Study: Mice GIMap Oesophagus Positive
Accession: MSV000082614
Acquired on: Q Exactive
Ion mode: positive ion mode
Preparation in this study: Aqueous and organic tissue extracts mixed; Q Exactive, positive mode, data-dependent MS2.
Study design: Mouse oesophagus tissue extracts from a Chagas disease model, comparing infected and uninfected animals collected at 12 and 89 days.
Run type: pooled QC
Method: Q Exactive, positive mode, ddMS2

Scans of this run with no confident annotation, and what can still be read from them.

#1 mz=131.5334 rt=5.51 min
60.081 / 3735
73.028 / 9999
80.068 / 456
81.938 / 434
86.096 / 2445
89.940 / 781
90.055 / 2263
No confident formula. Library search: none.

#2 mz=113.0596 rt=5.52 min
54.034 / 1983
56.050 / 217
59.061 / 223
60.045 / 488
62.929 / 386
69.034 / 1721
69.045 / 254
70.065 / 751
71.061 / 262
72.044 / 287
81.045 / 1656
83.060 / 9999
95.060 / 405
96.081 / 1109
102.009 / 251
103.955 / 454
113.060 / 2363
Ion formula probably C6H9O2+. The call may need more than this one scan. Much of the strong signal is not assigned to this ion.

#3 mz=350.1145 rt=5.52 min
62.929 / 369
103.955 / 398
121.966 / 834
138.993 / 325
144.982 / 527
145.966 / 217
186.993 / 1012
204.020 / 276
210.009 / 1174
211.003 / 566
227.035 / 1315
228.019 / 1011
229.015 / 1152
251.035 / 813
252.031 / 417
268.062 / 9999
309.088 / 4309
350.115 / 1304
Formula candidates: C14H21N3NaO4S+ (83% of fragment height). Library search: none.
